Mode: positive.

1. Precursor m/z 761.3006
(133.0864,28)
(182.8209,29)
(197.1100,39)
(199.1277,41)
(204.8889,30)
(207.1161,35)
(219.1210,36)
(240.1261,33)
(241.1317,257) C12H19NO4+•
(257.0513,40)
(257.1253,28)
(271.1440,62) C16H19N2O2+
(281.1782,33)
(283.1379,36)
(285.1009,37)
(299.1397,328) C17H19N2O3+
(300.1460,76)
(301.1581,59) C22H21O+
(360.0943,33)
(391.1744,43)
(396.1799,33)
(412.6625,29)
(431.1891,30)
(439.1418,35)
(465.2263,35)
(475.1726,999)
(476.1787,183)
(480.0176,45)
(481.3319,31)
(526.1937,41) C24H32NO12+
(598.2768,30)
(641.3226,29)
(700.8502,36)
(723.4257,30)
(758.3110,30)
(761.3044,163) C39H45N4O12+ precursor
ID: Tentatively C=CC1=C(C)C(=Cc2[nH]c(Cc3[nH]c(C=C4NC(=O)C(C)=C4C=C)c(C)c3CCC(=O)O)c(CCC(=O)OC3C(O)OC(C(=O)O)C(O)C3O)c2C)NC1=O or a related isomer (C39H44N4O12, [M+H]+). (p = 0.51). Observed at 5.2 min.
Candidates for C39H44N4O12 [M+H]+, with the chance of each: 22% Bilirubin glucuronide, C=CC1=C(C)C(=Cc2[nH]c(Cc3[nH]c(C=C4NC(=O)C(C)=C4C=C)c(C)c3CCC(=O)O)c(CCC(=O)OC3OC(C(=O)O)C(O)C(O)C3O)c2C)NC1=O | 13% mono(glucosyluronic acid)bilirubin, C=CC1=C(C)C(=Cc2[nH]c(Cc3[nH]c(C=C4NC(=O)C(C)=C4C=C)c(C)c3CCC(=O)OC3OC(C(=O)O)C(O)C(O)C3O)c(CCC(=O)O)c2C)NC1=O | 12% C=CC1=C(C)C(=Cc2[nH]c(Cc3[nH]c(C=C4NC(=O)C(C)=C4C=C)c(C)c3CCC(=O)O)c(CCC(=O)OC3C(O)OC(C(=O)O)C(O)C3O)c2C)NC1=O | 4% C=CC1=C(C)C(=Cc2[nH]c(Cc3[nH]c(C=C4NC(=O)C(C)=C4C=C)c(C)c3CCC(=O)OC3C(O)C(O)OC(C(=O)O)C3O)c(CCC(=O)O)c2C)NC1=O | 3% C=CC1=C(C)C(=Cc2[nH]c(Cc3[nH]c(C=C4NC(=O)C(C)=C4C=C)c(C)c3CCC(=O)O)c(CCC(=O)OC3C(O)C(O)OC(C(=O)O)C3O)c2C)NC1=O | 46% none of these

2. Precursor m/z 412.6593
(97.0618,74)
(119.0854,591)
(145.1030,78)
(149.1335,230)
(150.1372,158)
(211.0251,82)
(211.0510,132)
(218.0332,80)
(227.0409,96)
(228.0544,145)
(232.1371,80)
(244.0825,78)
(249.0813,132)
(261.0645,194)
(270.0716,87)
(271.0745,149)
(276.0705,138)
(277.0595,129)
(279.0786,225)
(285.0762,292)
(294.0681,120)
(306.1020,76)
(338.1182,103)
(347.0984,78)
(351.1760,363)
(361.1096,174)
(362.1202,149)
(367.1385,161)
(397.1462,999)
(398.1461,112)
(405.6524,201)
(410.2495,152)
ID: Low-mass fragments fit 149.1335 C11H17+, 119.0854 C9H11+. Observed at 5.3 min.

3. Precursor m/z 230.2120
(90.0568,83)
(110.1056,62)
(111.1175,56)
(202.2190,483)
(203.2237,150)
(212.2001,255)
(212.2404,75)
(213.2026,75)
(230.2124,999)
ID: Composition C13H28NO2+; not identified further. A better scan would help confirm this. Observed at 5.3 min.

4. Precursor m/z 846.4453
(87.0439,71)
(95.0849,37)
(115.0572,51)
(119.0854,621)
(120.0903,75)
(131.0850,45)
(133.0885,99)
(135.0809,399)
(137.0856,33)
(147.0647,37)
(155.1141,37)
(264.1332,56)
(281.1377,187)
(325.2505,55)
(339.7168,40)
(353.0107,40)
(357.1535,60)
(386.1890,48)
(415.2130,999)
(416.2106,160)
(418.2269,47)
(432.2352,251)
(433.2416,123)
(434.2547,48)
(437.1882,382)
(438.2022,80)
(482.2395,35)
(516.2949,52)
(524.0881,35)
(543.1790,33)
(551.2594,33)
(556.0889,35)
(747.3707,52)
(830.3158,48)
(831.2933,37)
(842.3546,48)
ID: Low-mass fragments fit 135.0809 C9H11O+, 119.0854 C9H11+, 87.0439 C4H7O2+. Observed at 5.3 min.

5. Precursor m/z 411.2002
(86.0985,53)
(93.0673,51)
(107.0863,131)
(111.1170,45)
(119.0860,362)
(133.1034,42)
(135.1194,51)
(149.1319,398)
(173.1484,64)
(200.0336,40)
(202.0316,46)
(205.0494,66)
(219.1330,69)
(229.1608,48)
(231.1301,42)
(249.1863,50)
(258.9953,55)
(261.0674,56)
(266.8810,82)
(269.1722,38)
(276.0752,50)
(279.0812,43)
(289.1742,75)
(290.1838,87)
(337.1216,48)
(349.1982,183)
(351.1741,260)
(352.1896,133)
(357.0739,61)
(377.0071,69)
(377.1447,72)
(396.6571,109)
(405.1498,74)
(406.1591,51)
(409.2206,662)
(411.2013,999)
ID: Composition C19H32NaO8+; not identified further. A better scan would help confirm this. Observed at 5.3 min.

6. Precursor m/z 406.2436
(79.0531,87)
(93.0690,59) C7H9+
(94.0711,29)
(95.0465,35)
(95.0873,83)
(107.0858,125) C8H11+
(119.0842,30)
(121.1001,123)
(127.0242,31)
(132.8859,52)
(149.1037,31)
(149.1325,999) C11H17+
(150.1343,154)
(151.1373,35)
(167.1440,51) C11H19O+
(189.1633,74) C14H21+
(207.1736,98) C14H23O+
(209.1530,30)
(210.1899,37)
(267.2050,39)
(267.2433,44)
(269.1712,117)
(319.0374,30)
(327.2664,38)
(328.1477,53)
(329.1977,322) C17H29O6+ (loss of C2H7NO2)
(330.1405,30)
(330.1955,93)
(331.1249,31)
(331.1964,37)
(346.0993,29)
(369.1967,33)
(369.3142,30)
(387.1556,33)
(390.6542,53)
(404.2970,29)
ID: Ion formula probably C19H36NO8+. A better scan would help confirm this. (p = 0.83). Observed at 5.3 min.

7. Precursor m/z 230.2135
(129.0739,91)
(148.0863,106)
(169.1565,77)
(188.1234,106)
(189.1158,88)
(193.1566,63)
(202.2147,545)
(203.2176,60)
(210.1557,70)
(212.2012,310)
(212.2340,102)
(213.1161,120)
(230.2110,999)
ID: Composition C13H28NO2+; not identified further. A better scan would help confirm this. Observed at 5.3 min.

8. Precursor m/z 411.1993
(79.0529,12)
(81.0705,8) C6H9+
(93.0703,10) C7H9+
(105.0671,9)
(107.0836,5)
(121.1015,22) C9H13+
(123.1140,5)
(125.0963,5)
(149.1334,140) C11H17+
(150.1367,6)
(167.1359,6)
(231.1675,9)
(265.1397,5)
(276.9767,8)
(281.0770,5)
(291.1584,48)
(293.1657,6)
(307.1590,6)
(334.2811,6)
(349.1981,13) C18H30NaO5+ (loss of CH2O3)
(351.1745,96)
(352.1783,23)
(353.1775,5)
(362.1211,5)
(387.1469,5)
(405.1680,12)
(409.1365,6)
(409.2181,47)
(409.3789,5)
(411.1989,999) C19H32NaO8+ precursor
ID: C19H32NaO8+; most likely C19H32O8 as [M+Na]+. No structure assigned. A better scan would help confirm this. (p = 0.84). Observed at 5.4 min.

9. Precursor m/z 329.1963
(79.0540,49) C6H7+
(81.0680,29)
(89.0556,24)
(91.0511,27)
(93.0690,99) C7H9+
(94.0776,42)
(95.0854,50) C7H11+
(98.9866,30)
(107.0865,331) C8H11+
(121.1053,38)
(123.1154,24)
(147.1179,18)
(149.1326,999) C11H17+
(150.1362,183)
(151.0824,16)
(167.0996,26)
(177.1128,31)
(189.1651,20)
(193.1568,31)
(194.8997,22)
(209.1520,38)
(228.1657,22)
(254.1875,19)
(277.2084,36)
(286.9616,20)
(295.2326,25)
(296.8411,34)
ID: C17H29O6+; most likely C17H28O6 as [M+H]+. No structure assigned. Likely class: Carboxylic acids and derivatives. (p = 0.88). Observed at 5.4 min.

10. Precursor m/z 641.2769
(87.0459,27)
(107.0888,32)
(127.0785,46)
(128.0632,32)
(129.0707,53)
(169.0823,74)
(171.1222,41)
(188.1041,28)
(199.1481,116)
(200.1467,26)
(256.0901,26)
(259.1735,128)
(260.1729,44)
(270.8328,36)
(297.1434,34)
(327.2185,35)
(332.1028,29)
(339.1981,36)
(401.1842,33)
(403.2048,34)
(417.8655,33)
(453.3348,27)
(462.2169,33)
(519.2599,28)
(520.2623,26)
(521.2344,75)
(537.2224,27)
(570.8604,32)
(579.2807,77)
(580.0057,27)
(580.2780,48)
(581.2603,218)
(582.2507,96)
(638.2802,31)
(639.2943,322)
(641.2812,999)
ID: Ion formula probably C29H46NaO14+. A better scan would help confirm this. Observed at 5.4 min.

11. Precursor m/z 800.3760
(109.0655,32) C7H9O+
(109.1018,32) C8H13+
(110.0690,38)
(111.0457,38)
(123.0795,34)
(135.0838,59)
(136.0861,37) C7H10N3+
(137.0959,64) C9H13O+
(153.0883,87)
(165.0897,92) C8H11N3O+•
(165.1304,54)
(173.1341,37)
(177.1247,108)
(193.1186,38) C7H17N2O4+
(194.1238,47)
(199.1303,32)
(201.1648,43) C15H21+
(205.1222,90) C13H17O2+
(329.2106,62) C21H29O3+
(361.0798,32)
(362.1157,244)
(363.1158,39) C29H15+
(467.2376,37)
(481.2141,57) C30H29N2O4+
(528.8174,46)
(553.3398,33)
(750.3344,36) C43H48N3O9+ (loss of CH6O2)
(768.3480,253) C43H50N3O10+ (loss of CH4O)
(769.3505,158)
(770.3511,80)
(782.3745,74)
(784.3415,35) C43H50N3O11+ (loss of CH4)
(797.3425,57)
(797.4041,40)
(798.3737,47)
(800.3746,999) C44H54N3O11+ precursor
ID: C44H54N3O11+; most likely C44H53N3O11 as [M+H]+. No structure assigned. A better scan would help confirm this. (p = 0.91). Observed at 5.4 min.

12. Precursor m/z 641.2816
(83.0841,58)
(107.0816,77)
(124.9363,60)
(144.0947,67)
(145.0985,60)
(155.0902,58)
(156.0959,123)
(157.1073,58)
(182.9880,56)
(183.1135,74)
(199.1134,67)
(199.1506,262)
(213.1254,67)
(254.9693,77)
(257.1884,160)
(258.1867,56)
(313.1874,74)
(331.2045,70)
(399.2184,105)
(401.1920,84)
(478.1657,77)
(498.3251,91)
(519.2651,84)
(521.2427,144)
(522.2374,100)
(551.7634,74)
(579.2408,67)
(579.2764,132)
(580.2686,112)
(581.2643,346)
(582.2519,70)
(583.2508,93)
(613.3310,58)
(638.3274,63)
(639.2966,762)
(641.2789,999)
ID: Ion formula probably C29H46NaO14+. A better scan would help confirm this. Observed at 5.4 min.

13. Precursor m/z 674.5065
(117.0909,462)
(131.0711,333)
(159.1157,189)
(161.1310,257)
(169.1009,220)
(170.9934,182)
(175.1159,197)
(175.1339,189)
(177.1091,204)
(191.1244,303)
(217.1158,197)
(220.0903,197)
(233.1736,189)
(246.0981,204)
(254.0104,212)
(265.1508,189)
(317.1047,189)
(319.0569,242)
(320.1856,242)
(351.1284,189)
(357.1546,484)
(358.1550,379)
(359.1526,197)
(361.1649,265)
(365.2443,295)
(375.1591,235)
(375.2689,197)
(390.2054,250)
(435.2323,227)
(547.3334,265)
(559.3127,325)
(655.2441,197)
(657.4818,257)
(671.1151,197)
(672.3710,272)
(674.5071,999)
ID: Ion formula probably C33H72NO12+. A better scan would help confirm this. Observed at 5.4 min.

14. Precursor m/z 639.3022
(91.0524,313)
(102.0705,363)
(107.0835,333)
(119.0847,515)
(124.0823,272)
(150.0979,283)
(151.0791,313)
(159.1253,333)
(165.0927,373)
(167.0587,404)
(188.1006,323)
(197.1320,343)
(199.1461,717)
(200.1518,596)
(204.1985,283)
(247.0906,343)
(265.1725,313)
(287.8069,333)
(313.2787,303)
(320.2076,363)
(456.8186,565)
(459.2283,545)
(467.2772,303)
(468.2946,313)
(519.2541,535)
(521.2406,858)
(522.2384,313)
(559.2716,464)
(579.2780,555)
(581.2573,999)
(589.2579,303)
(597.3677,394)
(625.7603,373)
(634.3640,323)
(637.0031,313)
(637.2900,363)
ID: Ion formula probably C30H48NaO13+. A better scan would help confirm this. Observed at 5.4 min.

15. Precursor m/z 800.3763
(119.0859,28) C9H11+
(121.0651,31) C8H9O+
(124.0832,36)
(125.0983,27)
(131.0863,50) C10H11+
(135.0809,102) C9H11O+
(137.0953,79) C9H13O+
(147.1181,87)
(149.0967,35) C10H13O+
(153.0938,51)
(157.0979,28) C7H13N2O2+
(159.1161,45) C12H15+
(160.1513,28)
(163.0743,41) C8H9N3O+•
(163.1099,61) C9H13N3+•
(165.0909,175) C10H13O2+
(175.1142,48)
(177.1292,78)
(187.1110,30) C13H15O+
(193.1194,27) C7H17N2O4+
(205.1236,48) C13H17O2+
(329.2161,40) C24H27N+•
(361.1038,51)
(362.1083,140) C14H20NO10+
(363.1206,45)
(509.1961,29) C32H29O6+
(637.6230,28)
(750.3427,34) C43H48N3O9+ (loss of CH6O2)
(768.3521,224) C43H50N3O10+ (loss of CH4O)
(769.3563,190) C43H51N3O10+•
(770.3621,63)
(782.3556,27)
(783.3844,31)
(796.6832,30)
(797.3567,33)
(800.3759,999) C44H54N3O11+ precursor
ID: C44H54N3O11+; most likely C44H53N3O11 as [M+H]+. No structure assigned. A better scan would help confirm this. (p = 0.91). Observed at 5.4 min.

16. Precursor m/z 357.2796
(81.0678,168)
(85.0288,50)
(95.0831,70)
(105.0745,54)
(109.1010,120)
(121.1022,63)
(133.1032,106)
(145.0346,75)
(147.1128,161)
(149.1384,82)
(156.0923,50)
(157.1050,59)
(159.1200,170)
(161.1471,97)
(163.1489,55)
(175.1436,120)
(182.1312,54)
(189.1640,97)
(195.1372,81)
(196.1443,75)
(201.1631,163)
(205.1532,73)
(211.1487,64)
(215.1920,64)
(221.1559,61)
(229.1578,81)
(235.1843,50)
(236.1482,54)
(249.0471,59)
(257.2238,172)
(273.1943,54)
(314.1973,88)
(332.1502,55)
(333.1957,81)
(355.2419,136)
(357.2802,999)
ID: Ion formula probably C24H37O2+. Observed at 5.4 min.

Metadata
Source: Homo sapiens
Instrument: maXis impact HD
Run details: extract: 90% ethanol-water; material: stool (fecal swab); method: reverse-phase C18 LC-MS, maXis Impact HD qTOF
Study: American Gut Phase 1 - Metabolomics
